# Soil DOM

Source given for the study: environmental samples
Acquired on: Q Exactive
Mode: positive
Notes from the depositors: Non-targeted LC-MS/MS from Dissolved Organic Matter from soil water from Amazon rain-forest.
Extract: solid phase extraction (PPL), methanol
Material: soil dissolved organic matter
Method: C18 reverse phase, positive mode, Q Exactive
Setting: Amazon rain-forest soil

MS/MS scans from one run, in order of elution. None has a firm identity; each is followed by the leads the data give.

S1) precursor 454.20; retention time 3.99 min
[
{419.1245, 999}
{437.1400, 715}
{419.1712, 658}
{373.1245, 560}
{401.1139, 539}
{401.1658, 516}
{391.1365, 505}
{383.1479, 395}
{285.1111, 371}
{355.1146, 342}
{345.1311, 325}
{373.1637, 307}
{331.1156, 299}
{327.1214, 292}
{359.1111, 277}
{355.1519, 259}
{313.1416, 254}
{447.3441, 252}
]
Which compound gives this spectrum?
Formula: undetermined. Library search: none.

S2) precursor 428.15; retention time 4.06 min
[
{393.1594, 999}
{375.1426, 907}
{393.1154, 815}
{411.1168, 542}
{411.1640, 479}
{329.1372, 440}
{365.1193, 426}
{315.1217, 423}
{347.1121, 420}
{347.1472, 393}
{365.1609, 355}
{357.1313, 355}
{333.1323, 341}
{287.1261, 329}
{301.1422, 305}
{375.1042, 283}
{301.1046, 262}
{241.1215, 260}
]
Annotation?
Reads as metal adduct ion. Estimated probability 0.69.

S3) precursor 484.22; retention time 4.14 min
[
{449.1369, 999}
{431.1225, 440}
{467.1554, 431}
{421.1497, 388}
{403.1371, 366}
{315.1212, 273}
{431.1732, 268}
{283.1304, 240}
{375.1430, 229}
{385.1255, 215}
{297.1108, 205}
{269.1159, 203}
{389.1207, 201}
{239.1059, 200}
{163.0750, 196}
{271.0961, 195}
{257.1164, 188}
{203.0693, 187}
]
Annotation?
Formula: undetermined. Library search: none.

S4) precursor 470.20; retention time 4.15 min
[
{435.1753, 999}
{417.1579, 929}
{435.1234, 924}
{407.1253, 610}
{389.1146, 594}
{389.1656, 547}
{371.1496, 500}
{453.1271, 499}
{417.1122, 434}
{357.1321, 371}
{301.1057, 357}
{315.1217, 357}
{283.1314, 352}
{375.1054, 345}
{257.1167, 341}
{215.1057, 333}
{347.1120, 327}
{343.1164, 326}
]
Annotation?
Formula: undetermined. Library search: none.

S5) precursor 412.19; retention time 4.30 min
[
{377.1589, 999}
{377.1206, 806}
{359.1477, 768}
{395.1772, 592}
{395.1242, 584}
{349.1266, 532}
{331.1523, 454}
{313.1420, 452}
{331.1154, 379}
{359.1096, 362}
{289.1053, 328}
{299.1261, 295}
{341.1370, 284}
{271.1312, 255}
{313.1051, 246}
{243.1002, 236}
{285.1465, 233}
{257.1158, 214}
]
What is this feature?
Formula: undetermined. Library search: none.

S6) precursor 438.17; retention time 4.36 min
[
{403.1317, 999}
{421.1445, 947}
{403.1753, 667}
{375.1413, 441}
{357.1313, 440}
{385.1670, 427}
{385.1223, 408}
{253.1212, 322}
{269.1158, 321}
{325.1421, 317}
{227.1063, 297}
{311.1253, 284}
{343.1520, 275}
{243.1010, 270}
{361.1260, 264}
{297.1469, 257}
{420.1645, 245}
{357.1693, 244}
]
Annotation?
Formula: undetermined. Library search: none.

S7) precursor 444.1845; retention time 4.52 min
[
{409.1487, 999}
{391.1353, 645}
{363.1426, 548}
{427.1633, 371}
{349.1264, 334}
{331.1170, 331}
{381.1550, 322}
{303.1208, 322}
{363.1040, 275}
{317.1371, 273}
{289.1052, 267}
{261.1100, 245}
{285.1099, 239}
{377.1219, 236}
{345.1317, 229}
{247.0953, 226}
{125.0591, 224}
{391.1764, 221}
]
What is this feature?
Low-mass fragments fit 125.0591 C7H9O2+. Formula: undetermined. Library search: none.

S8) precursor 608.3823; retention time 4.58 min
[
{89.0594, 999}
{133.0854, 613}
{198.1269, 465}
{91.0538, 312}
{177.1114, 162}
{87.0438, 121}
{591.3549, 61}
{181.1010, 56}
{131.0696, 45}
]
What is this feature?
Low-mass fragments fit 133.0854 C6H13O3+, 91.0538 C7H7+, 89.0594 C4H9O2+, 87.0438 C4H7O2+. Formula: undetermined. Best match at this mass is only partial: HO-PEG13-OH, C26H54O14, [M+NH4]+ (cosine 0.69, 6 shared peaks).

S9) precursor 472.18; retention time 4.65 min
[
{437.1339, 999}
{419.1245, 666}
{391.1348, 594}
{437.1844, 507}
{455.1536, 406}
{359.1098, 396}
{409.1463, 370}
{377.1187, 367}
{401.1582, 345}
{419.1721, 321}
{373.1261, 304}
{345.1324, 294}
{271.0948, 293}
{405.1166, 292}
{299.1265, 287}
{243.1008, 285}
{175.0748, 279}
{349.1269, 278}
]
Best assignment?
Formula: undetermined. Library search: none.

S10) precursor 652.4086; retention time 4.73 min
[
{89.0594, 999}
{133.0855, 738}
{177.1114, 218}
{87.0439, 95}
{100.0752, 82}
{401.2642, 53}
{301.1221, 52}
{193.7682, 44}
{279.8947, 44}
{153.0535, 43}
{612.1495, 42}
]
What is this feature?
Low-mass fragments fit 133.0855 C6H13O3+, 100.0752 C5H10NO+, 89.0594 C4H9O2+, 87.0439 C4H7O2+. Formula: undetermined. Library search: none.

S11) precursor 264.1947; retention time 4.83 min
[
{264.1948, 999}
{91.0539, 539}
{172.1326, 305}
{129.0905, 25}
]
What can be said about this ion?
Low-mass fragments fit 172.1326 C9H18NO2+, 91.0539 C7H7+. Formula: undetermined. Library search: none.

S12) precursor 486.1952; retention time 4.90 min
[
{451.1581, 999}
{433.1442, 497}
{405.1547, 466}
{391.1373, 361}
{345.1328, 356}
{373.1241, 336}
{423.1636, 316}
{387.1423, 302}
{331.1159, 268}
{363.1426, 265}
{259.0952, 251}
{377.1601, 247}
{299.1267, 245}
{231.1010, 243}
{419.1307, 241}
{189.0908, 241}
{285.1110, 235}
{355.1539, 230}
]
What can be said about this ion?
Formula: undetermined. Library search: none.

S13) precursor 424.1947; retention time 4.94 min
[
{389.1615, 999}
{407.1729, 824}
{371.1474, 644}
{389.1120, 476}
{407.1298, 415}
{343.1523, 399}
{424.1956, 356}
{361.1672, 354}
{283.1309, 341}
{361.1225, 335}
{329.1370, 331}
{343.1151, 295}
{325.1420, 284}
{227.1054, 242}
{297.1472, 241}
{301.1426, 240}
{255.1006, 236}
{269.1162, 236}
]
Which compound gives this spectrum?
Formula: undetermined. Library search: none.

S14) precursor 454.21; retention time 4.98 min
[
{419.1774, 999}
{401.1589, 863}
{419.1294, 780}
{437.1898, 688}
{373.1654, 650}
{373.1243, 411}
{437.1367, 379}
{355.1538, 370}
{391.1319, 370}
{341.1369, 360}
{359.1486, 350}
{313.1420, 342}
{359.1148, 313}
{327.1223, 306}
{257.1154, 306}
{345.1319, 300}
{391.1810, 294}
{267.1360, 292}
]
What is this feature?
Reads as calcium adduct ion (CaC18H39N2O6Cl+). Estimated probability 0.54.

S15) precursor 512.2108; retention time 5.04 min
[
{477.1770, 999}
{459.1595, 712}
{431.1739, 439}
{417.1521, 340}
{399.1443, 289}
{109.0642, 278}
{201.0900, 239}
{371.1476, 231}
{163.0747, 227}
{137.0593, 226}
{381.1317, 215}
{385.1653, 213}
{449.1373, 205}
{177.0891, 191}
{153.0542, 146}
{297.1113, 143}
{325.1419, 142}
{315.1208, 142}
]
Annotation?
Low-mass fragments fit 153.0542 C8H9O3+, 137.0593 C8H9O2+, 109.0642 C7H9O+. Formula: undetermined. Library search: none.

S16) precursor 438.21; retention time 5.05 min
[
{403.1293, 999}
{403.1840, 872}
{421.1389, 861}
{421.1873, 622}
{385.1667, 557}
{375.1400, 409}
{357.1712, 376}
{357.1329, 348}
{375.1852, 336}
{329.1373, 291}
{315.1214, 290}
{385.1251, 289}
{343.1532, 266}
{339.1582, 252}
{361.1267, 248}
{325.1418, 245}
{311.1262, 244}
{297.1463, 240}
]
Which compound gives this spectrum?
Formula: undetermined. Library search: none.

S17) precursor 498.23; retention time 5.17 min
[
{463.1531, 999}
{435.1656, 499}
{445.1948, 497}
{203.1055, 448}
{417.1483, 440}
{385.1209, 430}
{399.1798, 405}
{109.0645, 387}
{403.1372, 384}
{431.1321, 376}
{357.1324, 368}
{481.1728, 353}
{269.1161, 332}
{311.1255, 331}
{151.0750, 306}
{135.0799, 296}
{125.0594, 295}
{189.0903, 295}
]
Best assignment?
Low-mass fragments fit 151.0750 C9H11O2+, 135.0799 C9H11O+, 125.0594 C7H9O2+, 109.0645 C7H9O+. Formula: undetermined. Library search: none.

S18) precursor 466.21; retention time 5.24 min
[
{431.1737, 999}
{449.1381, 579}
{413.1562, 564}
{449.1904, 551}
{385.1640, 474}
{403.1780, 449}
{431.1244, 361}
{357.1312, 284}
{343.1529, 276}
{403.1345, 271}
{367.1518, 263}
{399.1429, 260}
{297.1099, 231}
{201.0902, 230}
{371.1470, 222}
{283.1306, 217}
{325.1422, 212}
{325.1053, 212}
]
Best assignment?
Formula: undetermined. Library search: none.

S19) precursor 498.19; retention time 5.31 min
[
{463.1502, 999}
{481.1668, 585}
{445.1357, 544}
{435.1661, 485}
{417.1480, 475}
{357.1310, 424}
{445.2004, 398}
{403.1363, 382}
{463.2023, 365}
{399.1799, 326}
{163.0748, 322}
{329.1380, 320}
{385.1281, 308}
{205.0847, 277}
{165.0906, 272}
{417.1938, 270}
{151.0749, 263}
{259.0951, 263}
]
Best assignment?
Low-mass fragments fit 165.0906 C10H13O2+, 151.0749 C9H11O2+. Formula: undetermined. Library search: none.

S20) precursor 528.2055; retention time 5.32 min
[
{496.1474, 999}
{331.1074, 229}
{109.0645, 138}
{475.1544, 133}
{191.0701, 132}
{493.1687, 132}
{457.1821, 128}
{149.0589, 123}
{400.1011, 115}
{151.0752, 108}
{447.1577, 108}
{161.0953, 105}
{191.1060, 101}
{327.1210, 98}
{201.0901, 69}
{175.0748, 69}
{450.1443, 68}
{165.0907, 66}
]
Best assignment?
Low-mass fragments fit 165.0907 C10H13O2+, 151.0752 C9H11O2+, 109.0645 C7H9O+. Formula: undetermined. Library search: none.

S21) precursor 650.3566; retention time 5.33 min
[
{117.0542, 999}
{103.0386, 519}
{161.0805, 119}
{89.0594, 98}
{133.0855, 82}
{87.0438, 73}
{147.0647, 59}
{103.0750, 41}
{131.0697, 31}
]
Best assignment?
Low-mass fragments fit 161.0805 C7H13O4+, 147.0647 C6H11O4+, 133.0855 C6H13O3+, 117.0542 C5H9O3+, 103.0386 C4H7O3+, 89.0594 C4H9O2+, 87.0438 C4H7O2+. Formula: undetermined. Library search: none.

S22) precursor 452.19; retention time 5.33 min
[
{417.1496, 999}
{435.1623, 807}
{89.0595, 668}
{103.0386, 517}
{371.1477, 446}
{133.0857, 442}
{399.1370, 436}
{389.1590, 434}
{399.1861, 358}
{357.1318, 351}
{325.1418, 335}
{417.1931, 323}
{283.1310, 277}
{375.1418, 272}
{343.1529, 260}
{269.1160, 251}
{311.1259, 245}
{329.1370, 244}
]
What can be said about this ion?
Low-mass fragments fit 133.0857 C6H13O3+, 103.0386 C4H7O3+, 89.0595 C4H9O2+. Formula: undetermined. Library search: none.

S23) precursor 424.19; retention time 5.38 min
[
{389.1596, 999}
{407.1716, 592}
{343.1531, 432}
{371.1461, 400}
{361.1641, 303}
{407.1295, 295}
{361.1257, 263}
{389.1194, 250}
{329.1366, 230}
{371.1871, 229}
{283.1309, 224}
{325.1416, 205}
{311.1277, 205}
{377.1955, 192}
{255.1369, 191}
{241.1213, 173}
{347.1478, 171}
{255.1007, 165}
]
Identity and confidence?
Reads as metal adduct ion. Estimated probability 0.72.

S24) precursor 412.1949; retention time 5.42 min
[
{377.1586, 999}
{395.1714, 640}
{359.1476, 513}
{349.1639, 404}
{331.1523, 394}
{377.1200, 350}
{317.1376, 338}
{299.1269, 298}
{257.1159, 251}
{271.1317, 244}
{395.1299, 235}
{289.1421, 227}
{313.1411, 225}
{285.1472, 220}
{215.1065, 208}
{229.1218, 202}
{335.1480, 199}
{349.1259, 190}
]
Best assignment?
Formula: undetermined. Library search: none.

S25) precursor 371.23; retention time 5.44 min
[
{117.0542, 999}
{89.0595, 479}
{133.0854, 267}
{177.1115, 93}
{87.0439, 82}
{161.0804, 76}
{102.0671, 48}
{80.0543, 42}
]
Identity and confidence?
Low-mass fragments fit 161.0804 C7H13O4+, 133.0854 C6H13O3+, 117.0542 C5H9O3+, 89.0595 C4H9O2+, 87.0439 C4H7O2+. Formula: undetermined. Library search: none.
